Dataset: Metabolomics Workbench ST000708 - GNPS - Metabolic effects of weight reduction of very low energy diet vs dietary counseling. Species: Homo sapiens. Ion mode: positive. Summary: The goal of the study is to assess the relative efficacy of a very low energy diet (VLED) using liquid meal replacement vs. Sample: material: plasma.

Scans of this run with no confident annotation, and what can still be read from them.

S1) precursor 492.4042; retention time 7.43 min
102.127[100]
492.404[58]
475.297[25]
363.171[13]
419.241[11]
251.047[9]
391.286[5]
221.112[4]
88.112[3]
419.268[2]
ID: Fragments with one fitting formula: 102.127 C6H16N+. Candidate ion formulas, none certain: C30H54NO4+ 0.42. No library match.

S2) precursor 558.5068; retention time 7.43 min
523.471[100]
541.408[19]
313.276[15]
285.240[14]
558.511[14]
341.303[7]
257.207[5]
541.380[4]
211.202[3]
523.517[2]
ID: Precursor loses H2O + NH3 to 523.471. Candidate ion formulas, none certain: C33H68NO5+ 0.32. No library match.

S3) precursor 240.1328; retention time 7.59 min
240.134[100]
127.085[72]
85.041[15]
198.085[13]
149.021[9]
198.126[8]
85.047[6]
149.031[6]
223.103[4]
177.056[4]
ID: Candidate ion formulas, none certain: C11H18N3O3+ 0.38. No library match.

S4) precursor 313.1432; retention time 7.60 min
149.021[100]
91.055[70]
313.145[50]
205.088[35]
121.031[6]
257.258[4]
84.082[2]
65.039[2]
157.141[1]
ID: Composition C19H21O4+; not identified further. This scan alone may not settle the call.

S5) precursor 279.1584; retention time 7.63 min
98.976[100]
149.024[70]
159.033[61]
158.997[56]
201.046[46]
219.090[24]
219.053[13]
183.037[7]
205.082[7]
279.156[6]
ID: Probably not a sample metabolite as such: calcium adduct ion, CaC10H27N2O4+. (p = 0.73)

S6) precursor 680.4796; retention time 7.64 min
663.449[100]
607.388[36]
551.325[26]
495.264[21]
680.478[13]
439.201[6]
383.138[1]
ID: Likely Tris(2,4-di-tert-butylphenyl)phosphate, CC(C)(C)c1ccc(OP(=O)(Oc2ccc(C(C)(C)C)cc2C(C)(C)C)Oc2ccc(C(C)(C)C)cc2C(C)(C)C)c(C(C)(C)C)c1 (C42H63O4P, [M+NH4]+). Likely class: Organic phosphoric acids and derivatives. (p = 0.73).
Chance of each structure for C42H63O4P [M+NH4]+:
  Tris(2,4-di-tert-butylphenyl)phosphate, CC(C)(C)c1ccc(OP(=O)(Oc2ccc(C(C)(C)C)cc2C(C)(C)C)Oc2ccc(C(C)(C)C)cc2C(C)(C)C)c(C(C)(C)C)c1: 73%
  tris(3,5-ditert-butylphenyl) phosphate, CC(C)(C)c1cc(OP(=O)(Oc2cc(C(C)(C)C)cc(C(C)(C)C)c2)Oc2cc(C(C)(C)C)cc(C(C)(C)C)c2)cc(C(C)(C)C)c1: 4%
  something else: 23%
Peak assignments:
  680.478 = C42H67NO4P+ precursor
  663.449 = C42H64O4P+
  607.388 = C38H56O4P+
  551.325 = C34H48O4P+
  495.264 = C30H40O4P+
  439.201 = C26H32O4P+

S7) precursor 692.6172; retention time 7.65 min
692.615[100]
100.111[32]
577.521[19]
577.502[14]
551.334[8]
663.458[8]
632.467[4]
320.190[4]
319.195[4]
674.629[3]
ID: Ion formula probably C43H82NO5+. This scan alone may not settle the call. (p = 0.71).
Peak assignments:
  692.615 = C43H82NO5+ precursor
  100.111 = C6H14N+

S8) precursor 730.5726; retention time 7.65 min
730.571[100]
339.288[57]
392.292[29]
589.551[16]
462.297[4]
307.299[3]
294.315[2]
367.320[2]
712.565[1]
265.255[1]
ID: Tentatively the lipid PE O-36:2 (C41H80NO7P, [M+H]+). (p = 0.55).
Peak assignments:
  730.571 = C41H81NO7P+ precursor
  462.297 = C23H45NO6P+
  339.288 = C21H39O3+
  307.299 = C21H39O+

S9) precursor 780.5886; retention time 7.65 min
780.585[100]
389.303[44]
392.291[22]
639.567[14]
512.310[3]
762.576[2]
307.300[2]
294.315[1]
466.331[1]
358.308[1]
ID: Tentatively the lipid PE O-40:5 (C45H82NO7P, [M+H]+). (p = 0.52).
Peak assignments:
  780.585 = C45H83NO7P+ precursor
  762.576 = C45H81NO6P+
  639.567 = C43H75O3+
  512.310 = C27H47NO6P+
  392.291 = C20H43NO4P+
  389.303 = C25H41O3+

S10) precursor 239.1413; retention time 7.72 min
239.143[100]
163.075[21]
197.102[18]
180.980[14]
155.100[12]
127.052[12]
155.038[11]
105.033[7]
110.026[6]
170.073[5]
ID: No formula scored well. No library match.

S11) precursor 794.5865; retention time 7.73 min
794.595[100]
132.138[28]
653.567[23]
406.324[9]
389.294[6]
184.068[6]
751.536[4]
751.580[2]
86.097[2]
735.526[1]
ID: Precursor loses C2H8NO4P to 653.567. Fragments with one fitting formula: 132.138 C7H18NO+. No formula scored well. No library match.

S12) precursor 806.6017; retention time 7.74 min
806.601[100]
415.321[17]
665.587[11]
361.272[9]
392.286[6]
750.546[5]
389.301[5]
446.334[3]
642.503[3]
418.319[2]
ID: Tentatively the lipid PE O-42:6 (C47H84NO7P, [M+H]+). This scan alone may not settle the call. (p = 0.70).
Peak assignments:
  806.601 = C47H85NO7P+ precursor
  750.546 = C43H77NO7P+
  665.587 = C45H77O3+
  642.503 = C40H69NO3P+
  415.321 = C27H43O3+
  361.272 = C23H37O3+

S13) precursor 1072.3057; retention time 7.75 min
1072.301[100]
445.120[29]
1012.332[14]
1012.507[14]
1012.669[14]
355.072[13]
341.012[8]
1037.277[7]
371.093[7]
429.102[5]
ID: Likely siloxane background ion. This scan alone may not settle the call. (p = 0.93)

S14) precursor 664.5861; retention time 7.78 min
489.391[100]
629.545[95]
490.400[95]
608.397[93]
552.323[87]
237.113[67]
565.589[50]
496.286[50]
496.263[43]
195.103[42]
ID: Ion formula probably C41H78NO5+.

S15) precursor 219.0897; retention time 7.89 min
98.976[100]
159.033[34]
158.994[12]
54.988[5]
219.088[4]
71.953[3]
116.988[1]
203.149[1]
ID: Likely metal adduct ion. (p = 0.71)
